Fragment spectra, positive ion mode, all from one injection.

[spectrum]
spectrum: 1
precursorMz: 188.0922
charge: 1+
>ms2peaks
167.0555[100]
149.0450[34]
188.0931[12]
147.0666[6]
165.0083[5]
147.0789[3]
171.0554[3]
Reads as siloxane background ion. Eluted at 670 s.

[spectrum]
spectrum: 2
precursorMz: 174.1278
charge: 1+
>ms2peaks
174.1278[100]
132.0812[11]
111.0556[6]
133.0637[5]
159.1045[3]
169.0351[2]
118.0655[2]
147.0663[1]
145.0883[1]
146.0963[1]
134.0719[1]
Likely 2,2,4-Trimethyl-1,2-dihydroquinoline, CC1=CC(C)(C)Nc2ccccc21 (C12H15N, [M+H]+). Eluted at 670 s.
Peak formulas, by exact mass: 174.1278: C12H16N+ precursor | 159.1045: C11H13N+• | 146.0963: C10H12N+ (loss of C2H4) | 145.0883: C10H11N+• | 132.0812: C9H10N+ (loss of C3H6) | 118.0655: C8H8N+ (loss of C4H8)
Chance of each structure for C12H15N [M+H]+: 0.83 2,2,4-Trimethyl-1,2-dihydroquinoline, CC1=CC(C)(C)Nc2ccccc21 | 0.17 none of these

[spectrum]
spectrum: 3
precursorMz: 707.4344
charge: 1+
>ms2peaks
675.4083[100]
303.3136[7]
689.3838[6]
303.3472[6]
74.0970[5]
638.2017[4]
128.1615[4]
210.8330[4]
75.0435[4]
Ion C37H64NaO11+, likely [M+Na]+ of C37H64O11; structure open. Class: Fatty Acyls. This scan alone may not settle the call. Eluted at 670 s.
Peak formulas, by exact mass: 675.4083: C36H60NaO10+ (loss of CH4O)
Chance of each structure for C37H64O11 [M+Na]+: 0.30 CCC1(C2OC(C3OC(CO)(OC)C(C)CC3C)CC2C)CCC(C2(C)CCC3(CC(O)C(C)C(C(C)C(OC)C(C)C(=O)O)O3)O2)O1 | 0.09 CCC1(C2OC(C3OC(O)(CO)C(C)CC3C)CC2C)CCC(C2(C)CCC3(CC(O)C(C)C(C(C)C(OC)C(C)C(=O)OC)O3)O2)O1 | 0.05 CCC1(C2CCC(CC)(C3OC(C4OC(O)(CO)C(C)CC4C)CC3C)O2)CCC2(CC(O)C(C)C(C(C)C(OC)C(C)C(=O)O)O2)O1 | 0.04 CCC1(C2OC(C3OC(O)(CO)C(C)CC3C)CC2C)CCC(C2(C)CCC3(CC(OC)C(C)C(C(C)C(OC)C(C)C(=O)O)O3)O2)O1 | 0.52 none of these

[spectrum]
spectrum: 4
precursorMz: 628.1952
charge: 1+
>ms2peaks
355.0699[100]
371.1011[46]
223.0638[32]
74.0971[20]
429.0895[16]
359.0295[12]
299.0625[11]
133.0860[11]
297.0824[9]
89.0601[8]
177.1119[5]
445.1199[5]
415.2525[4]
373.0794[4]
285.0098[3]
Reads as siloxane background ion. Eluted at 670 s.

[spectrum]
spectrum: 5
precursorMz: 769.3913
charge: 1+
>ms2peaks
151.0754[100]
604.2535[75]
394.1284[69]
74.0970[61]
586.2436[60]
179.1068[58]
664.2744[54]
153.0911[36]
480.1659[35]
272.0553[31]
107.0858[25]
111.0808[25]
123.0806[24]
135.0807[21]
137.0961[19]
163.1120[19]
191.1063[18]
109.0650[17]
[M+H]+ of C41H56N2O12; a weak lead is CCCNCc1c2c(O)c3c(O)c(C)c4c(c3c1O)C(=O)C(C)(OC=CC(OC)C(C)C(OC(C)=O)C(C)C(O)C(C)C(O)C(C)C=CC=C(C)C(=O)N2)O4 or something close to it. This scan alone may not settle the call. Eluted at 672 s.
Peak formulas, by exact mass: 604.2535: C31H40O12+• | 480.1659: C26H26NO8+ | 394.1284: C22H20NO6+ | 272.0553: C14H10NO5+ | 191.1063: C12H15O2+ | 179.1068: C11H15O2+ | 163.1120: C11H15O+ | 153.0911: C9H13O2+ | 151.0754: C9H11O2+ | 137.0961: C9H13O+ | 135.0807: C9H11O+ | 123.0806: C8H11O+ | 111.0808: C7H11O+ | 109.0650: C7H9O+ | 107.0858: C8H11+ | 74.0970: C4H12N+
Chance of each structure for C41H56N2O12 [M+H]+: 0.21 CCN(CC)C(=O)COc1cc2c(O)c3c(O)c(C)c4c(c13)C(=O)C(C)(OC=CC(OC)C(C)C(O)C(C)C(O)C(C)C(O)C(C)C=CC=C(C)C(=O)N2)O4 | 0.05 CCCNCc1c2c(O)c3c(O)c(C)c4c(c3c1O)C(=O)C(C)(OC=CC(OC)C(C)C(OC(C)=O)C(C)C(O)C(C)C(O)C(C)C=CC=C(C)C(=O)N2)O4 | 0.74 none of these

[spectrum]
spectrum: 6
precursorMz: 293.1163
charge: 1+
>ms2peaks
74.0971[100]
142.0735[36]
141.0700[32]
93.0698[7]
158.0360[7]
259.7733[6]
Small ions: 141.0700 C11H9+, 93.0698 C7H9+. Eluted at 672 s.

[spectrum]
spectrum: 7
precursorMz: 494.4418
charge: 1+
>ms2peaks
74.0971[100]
Best ion formula, uncertain: C27H60NO6+. This scan alone may not settle the call. Eluted at 674 s.

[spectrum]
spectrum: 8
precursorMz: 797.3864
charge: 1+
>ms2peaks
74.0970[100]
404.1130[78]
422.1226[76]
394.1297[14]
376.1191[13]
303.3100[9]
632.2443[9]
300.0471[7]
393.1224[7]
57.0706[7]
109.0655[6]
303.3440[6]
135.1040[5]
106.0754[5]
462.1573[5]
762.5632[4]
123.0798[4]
Ion C42H57N2O13+, likely [M+H]+ of C42H56N2O13; structure open. This scan alone may not settle the call. Eluted at 675 s.
Peak formulas, by exact mass: 404.1130: C23H18NO6+ | 394.1297: C22H20NO6+ | 376.1191: C22H18NO5+ | 123.0798: C8H11O+ | 109.0655: C7H9O+ | 74.0970: C4H12N+ | 57.0706: C4H9+

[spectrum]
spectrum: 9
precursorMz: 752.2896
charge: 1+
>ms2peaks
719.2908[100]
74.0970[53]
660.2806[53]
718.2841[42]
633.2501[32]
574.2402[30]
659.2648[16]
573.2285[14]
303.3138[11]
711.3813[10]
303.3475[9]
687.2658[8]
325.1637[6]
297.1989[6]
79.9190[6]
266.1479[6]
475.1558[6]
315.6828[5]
Ion formula C37H47NNaO14+; adduct and structure open. This scan alone may not settle the call. Eluted at 676 s.

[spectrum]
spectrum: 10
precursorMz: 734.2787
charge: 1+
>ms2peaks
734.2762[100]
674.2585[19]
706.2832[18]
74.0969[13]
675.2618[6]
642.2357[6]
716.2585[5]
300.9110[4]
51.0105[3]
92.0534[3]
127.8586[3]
Best ion formula, uncertain: C37H45NNaO13+. Eluted at 677 s.
Peak formulas, by exact mass: 734.2762: C37H45NNaO13+ precursor | 706.2832: C36H45NNaO12+ (loss of CO) | 674.2585: C35H41NNaO11+ (loss of C2H4O2) | 642.2357: C36H36NO10+ (loss of CH9NaO3) | 74.0969: C4H12N+ | 51.0105: C3HN+•
Chance of each structure for C37H45NO13 [M+Na]+: 0.14 Rifamorpholine C, COC1C=COC2(C)Oc3c(C)c(O)c4c5c(cc(O)c4c3C2=O)NC(=O)C(C)(CC(=O)C2CC2C(O)C(C)C(O)C(C)C(OC(C)=O)C1C)O5 | 0.04 Rifamorpholine A, COC1C=COC2(C)Oc3c(C)c(O)c4c5c(c(O)c(O)c4c3C2=O)N=C(O)C(C)(C=CC=C(C)C(O)C(C)C(O)C(C)C(OC(C)=O)C1C)O5 | 0.82 none of these

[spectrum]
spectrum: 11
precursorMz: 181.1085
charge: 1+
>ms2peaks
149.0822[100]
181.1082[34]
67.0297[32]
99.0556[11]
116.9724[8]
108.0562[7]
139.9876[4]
Best ion formula, uncertain: C8H13N4O+. Eluted at 677 s.
Peak formulas, by exact mass: 181.1082: C8H13N4O+ precursor | 149.0822: C7H9N4+ (loss of CH4O) | 108.0562: C5H6N3+ (loss of C3H7NO) | 99.0556: C4H7N2O+ (loss of C4H6N2) | 67.0297: C3H3N2+ (loss of C5H10N2O)

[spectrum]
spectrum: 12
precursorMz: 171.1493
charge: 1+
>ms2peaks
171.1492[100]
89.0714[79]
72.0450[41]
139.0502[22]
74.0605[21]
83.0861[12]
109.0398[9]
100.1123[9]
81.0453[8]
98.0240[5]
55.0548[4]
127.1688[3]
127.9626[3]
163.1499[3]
[M+H]+ of C9H18N2O; a weak lead is 3-Cyclohexyl-1,1-dimethylurea, CN(C)C(=O)NC1CCCCC1 or something close to it. Eluted at 677 s.
Peak formulas, by exact mass: 171.1492: C9H19N2O+ precursor | 100.1123: C6H14N+ (loss of C3H5NO) | 89.0714: C3H9N2O+ (loss of C6H10) | 83.0861: C6H11+ (loss of C3H8N2O) | 81.0453: C4H5N2+ (loss of C5H14O) | 74.0605: C3H8NO+ (loss of C6H11N) | 72.0450: C3H6NO+ (loss of C6H13N) | 55.0548: C4H7+ (loss of C5H12N2O)
Chance of each structure for C9H18N2O [M+H]+: 0.32 3-Cyclohexyl-1,1-dimethylurea, CN(C)C(=O)NC1CCCCC1 | 0.68 none of these

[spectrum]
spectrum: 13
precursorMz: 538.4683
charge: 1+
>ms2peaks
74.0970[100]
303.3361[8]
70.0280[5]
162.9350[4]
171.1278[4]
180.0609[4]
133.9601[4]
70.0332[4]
Best ion formula, uncertain: C29H64NO7+. This scan alone may not settle the call. Eluted at 680 s.

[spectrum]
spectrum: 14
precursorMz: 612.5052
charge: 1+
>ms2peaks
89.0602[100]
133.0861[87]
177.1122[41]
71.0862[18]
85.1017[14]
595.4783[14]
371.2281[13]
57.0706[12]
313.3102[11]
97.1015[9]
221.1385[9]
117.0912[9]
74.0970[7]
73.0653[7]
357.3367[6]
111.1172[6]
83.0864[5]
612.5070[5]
[M+NH4]+ of C32H66O9; a weak lead is CCCCCCCCCCCCCCCCOCCOCCOCCOCCOCCOCCOCCOCCO or something close to it. Eluted at 682 s.
Peak formulas, by exact mass: 612.5070: C32H70NO9+ precursor | 595.4783: C32H67O9+ (loss of NH3) | 371.2281: C16H35O9+ | 313.3102: C20H41O2+ | 117.0912: C6H13O2+ | 111.1172: C8H15+ | 97.1015: C7H13+ | 85.1017: C6H13+ | 83.0864: C6H11+ | 73.0653: C4H9O+ | 71.0862: C5H11+ | 57.0706: C4H9+
Chance of each structure for C32H66O9 [M+NH4]+: 0.53 CCCCCCCCCCCCCCCCOCCOCCOCCOCCOCCOCCOCCOCCO | 0.47 none of these

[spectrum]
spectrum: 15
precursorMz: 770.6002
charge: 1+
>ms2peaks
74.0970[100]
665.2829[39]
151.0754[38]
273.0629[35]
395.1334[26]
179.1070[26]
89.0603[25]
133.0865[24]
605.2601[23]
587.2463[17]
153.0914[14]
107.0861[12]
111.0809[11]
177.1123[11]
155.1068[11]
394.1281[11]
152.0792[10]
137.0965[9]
Small ions: 155.1068 C9H15O2+, 153.0914 C9H13O2+, 137.0965 C9H13O+, 133.0865 C6H13O3+, 111.0809 C7H11O+, 107.0861 C8H11+. Commonly read as 133.0865 (polyethylene glycol unit), though other structures fit. Eluted at 682 s.

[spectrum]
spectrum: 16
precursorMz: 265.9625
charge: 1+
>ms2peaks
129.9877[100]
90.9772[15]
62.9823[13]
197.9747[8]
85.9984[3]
Reads as inorganic or metal-containing ion. Eluted at 683 s.

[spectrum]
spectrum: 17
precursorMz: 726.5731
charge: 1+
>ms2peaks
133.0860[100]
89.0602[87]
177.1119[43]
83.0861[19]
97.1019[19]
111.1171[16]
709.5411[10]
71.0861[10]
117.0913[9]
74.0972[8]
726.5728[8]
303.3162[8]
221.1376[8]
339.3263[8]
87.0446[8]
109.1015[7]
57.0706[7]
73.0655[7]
[M+NH4]+ of C38H76O11; a weak lead is CCCCCCCCC=CCCCCCCCCOCCOCCOCCOCCOCCOCCOCCOCCOCCOCCO or something close to it. Eluted at 683 s.
Peak formulas, by exact mass: 726.5728: C38H80NO11+ precursor | 339.3263: C22H43O2+ | 117.0913: C6H13O2+ | 111.1171: C8H15+ | 109.1015: C8H13+ | 97.1019: C7H13+ | 87.0446: C4H7O2+ | 83.0861: C6H11+ | 73.0655: C4H9O+ | 71.0861: C5H11+ | 57.0706: C4H9+
Chance of each structure for C38H76O11 [M+NH4]+: 0.58 CCCCCCCCC=CCCCCCCCCOCCOCCOCCOCCOCCOCCOCCOCCOCCOCCO | 0.42 none of these

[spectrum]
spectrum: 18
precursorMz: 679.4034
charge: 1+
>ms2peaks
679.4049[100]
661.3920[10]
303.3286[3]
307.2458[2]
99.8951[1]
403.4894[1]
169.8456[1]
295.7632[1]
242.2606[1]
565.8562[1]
[M+Na]+ of C35H60O11; a weak lead is Monensin B, COC(C(C)C(=O)O)C(C)C1OC2(CCC(C)(C3CCC(C)(C4OC(C5OC(O)(CO)C(C)CC5C)CC4C)O3)O2)CC(O)C1C or something close to it. This scan alone may not settle the call. Eluted at 683 s.
Peak formulas, by exact mass: 679.4049: C35H60NaO11+ precursor | 661.3920: C35H58NaO10+ (loss of H2O)
Chance of each structure for C35H60O11 [M+Na]+: 0.32 Monensin B, COC(C(C)C(=O)O)C(C)C1OC2(CCC(C)(C3CCC(C)(C4OC(C5OC(O)(CO)C(C)CC5C)CC4C)O3)O2)CC(O)C1C | 0.68 none of these

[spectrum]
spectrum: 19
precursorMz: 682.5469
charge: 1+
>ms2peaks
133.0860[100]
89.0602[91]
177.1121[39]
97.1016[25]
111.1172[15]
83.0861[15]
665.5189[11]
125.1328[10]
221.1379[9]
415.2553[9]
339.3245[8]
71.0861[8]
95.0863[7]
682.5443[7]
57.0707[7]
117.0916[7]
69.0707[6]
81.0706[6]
[M+NH4]+ of C36H72O10; a weak lead is CCCCCCCCC=CCCCCCCCCOCCOCCOCCOCCOCCOCCOCCOCCOCCO or something close to it. Eluted at 684 s.
Peak formulas, by exact mass: 682.5443: C36H76NO10+ precursor | 665.5189: C36H73O10+ (loss of NH3) | 415.2553: C18H39O10+ | 125.1328: C9H17+ | 117.0916: C6H13O2+ | 111.1172: C8H15+ | 97.1016: C7H13+ | 95.0863: C7H11+ | 83.0861: C6H11+ | 81.0706: C6H9+ | 71.0861: C5H11+ | 69.0707: C5H9+ | 57.0707: C4H9+
Chance of each structure for C36H72O10 [M+NH4]+: 0.59 CCCCCCCCC=CCCCCCCCCOCCOCCOCCOCCOCCOCCOCCOCCOCCO | 0.41 none of these

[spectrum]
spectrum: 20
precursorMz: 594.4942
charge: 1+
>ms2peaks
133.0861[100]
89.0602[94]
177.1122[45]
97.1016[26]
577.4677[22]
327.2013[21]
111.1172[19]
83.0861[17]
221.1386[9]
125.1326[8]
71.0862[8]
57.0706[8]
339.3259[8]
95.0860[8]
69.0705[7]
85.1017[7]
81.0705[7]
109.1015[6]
[M+NH4]+ of C32H64O8; a weak lead is CCCCCCCCC=CCCCCCCCCOCCOCCOCCOCCOCCOCCOCCO or something close to it. Class: Organooxygen compounds. Eluted at 685 s.
Peak formulas, by exact mass: 577.4677: C32H65O8+ (loss of NH3) | 327.2013: C14H31O8+ | 125.1326: C9H17+ | 111.1172: C8H15+ | 109.1015: C8H13+ | 97.1016: C7H13+ | 95.0860: C7H11+ | 85.1017: C6H13+ | 83.0861: C6H11+ | 81.0705: C6H9+ | 71.0862: C5H11+ | 69.0705: C5H9+ | 57.0706: C4H9+
Chance of each structure for C32H64O8 [M+NH4]+: 0.58 CCCCCCCCC=CCCCCCCCCOCCOCCOCCOCCOCCOCCOCCO | 0.42 none of these

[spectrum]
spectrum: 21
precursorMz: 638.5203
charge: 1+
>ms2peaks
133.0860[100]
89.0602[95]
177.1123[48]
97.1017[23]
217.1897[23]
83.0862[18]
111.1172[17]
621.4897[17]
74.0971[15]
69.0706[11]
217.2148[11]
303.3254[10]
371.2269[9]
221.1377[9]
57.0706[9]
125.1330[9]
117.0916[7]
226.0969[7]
[M+NH4]+ of C34H68O9; a weak lead is CCCCCCCCC=CCCCCCCCCOCCOCCOCCOCCOCCOCCOCCOCCO or something close to it. Eluted at 685 s.
Peak formulas, by exact mass: 371.2269: C16H35O9+ | 125.1330: C9H17+ | 117.0916: C6H13O2+ | 111.1172: C8H15+ | 97.1017: C7H13+ | 83.0862: C6H11+ | 69.0706: C5H9+ | 57.0706: C4H9+
Chance of each structure for C34H68O9 [M+NH4]+: 0.50 CCCCCCCCC=CCCCCCCCCOCCOCCOCCOCCOCCOCCOCCOCCO | 0.06 CCCCCCCCC=CCCCCCCCCC(O)COCCOCCOCCOCCOCCOCCOCCO | 0.44 none of these

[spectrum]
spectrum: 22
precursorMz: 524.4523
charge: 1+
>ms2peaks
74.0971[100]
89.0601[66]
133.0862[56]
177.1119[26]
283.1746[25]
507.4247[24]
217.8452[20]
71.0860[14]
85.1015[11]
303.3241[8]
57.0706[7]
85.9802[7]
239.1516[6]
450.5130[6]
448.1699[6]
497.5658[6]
Best ion formula, uncertain: C28H62NO7+. Eluted at 685 s.
Peak formulas, by exact mass: 507.4247: C28H59O7+ (loss of NH3) | 283.1746: C12H27O7+ | 85.1015: C6H13+ | 71.0860: C5H11+ | 57.0706: C4H9+

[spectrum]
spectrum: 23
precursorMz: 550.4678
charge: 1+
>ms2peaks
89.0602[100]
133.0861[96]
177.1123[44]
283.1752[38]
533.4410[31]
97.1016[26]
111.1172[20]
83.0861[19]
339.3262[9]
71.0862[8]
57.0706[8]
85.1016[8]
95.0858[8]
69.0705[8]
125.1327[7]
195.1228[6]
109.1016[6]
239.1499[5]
[M+NH4]+ of C30H60O7; a weak lead is CCCCCCCCC=CCCCCCCCCOCCOCCOCCOCCOCCOCCO or something close to it. Class: Organooxygen compounds. Eluted at 686 s.
Peak formulas, by exact mass: 533.4410: C30H61O7+ (loss of NH3) | 283.1752: C12H27O7+ | 239.1499: C10H23O6+ | 195.1228: C8H19O5+ | 125.1327: C9H17+ | 111.1172: C8H15+ | 109.1016: C8H13+ | 97.1016: C7H13+ | 95.0858: C7H11+ | 85.1016: C6H13+ | 83.0861: C6H11+ | 71.0862: C5H11+ | 69.0705: C5H9+ | 57.0706: C4H9+
Chance of each structure for C30H60O7 [M+NH4]+: 0.56 CCCCCCCCC=CCCCCCCCCOCCOCCOCCOCCOCCOCCO | 0.44 none of these

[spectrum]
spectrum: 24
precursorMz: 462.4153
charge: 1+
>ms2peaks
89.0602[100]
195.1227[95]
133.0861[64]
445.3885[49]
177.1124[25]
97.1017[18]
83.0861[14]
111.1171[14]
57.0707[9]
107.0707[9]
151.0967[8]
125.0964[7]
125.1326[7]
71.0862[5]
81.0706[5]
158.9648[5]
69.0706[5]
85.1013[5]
[M+NH4]+ of C26H52O5; a weak lead is 2-[2-[2-(2-octadec-9-enoxyethoxy)ethoxy]ethoxy]ethanol, CCCCCCCCC=CCCCCCCCCOCCOCCOCCOCCO or something close to it. Eluted at 687 s.
Peak formulas, by exact mass: 445.3885: C26H53O5+ (loss of NH3) | 195.1227: C8H19O5+ | 151.0967: C6H15O4+ | 125.1326: C9H17+ | 125.0964: C8H13O+ | 111.1171: C8H15+ | 107.0707: C4H11O3+ | 97.1017: C7H13+ | 85.1013: C6H13+ | 83.0861: C6H11+ | 81.0706: C6H9+ | 71.0862: C5H11+ | 69.0706: C5H9+ | 57.0707: C4H9+
Chance of each structure for C26H52O5 [M+NH4]+: 0.62 2-[2-[2-(2-octadec-9-enoxyethoxy)ethoxy]ethoxy]ethanol, CCCCCCCCC=CCCCCCCCCOCCOCCOCCOCCO | 0.38 none of these

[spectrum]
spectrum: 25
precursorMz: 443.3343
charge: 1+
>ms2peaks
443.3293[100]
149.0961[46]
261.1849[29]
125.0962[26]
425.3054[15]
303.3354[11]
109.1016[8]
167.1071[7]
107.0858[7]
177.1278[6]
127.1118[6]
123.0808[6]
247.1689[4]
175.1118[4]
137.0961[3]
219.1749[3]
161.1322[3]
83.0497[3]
Small ions: 167.1071 C10H15O2+, 161.1322 C12H17+, 149.0961 C10H13O+, 137.0961 C9H13O+, 127.1118 C8H15O+, 125.0962 C8H13O+, 123.0808 C8H11O+, 109.1016 C8H13+, 107.0858 C8H11+, 83.0497 C5H7O+. Eluted at 690 s.

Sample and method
Mass spectrometer: Q Exactive HF
Preparation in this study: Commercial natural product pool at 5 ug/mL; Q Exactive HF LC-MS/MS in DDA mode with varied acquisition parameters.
Run details: material: commercial natural products pool; dose: 5 ug/mL; method: DDA, NCE 20
Dataset: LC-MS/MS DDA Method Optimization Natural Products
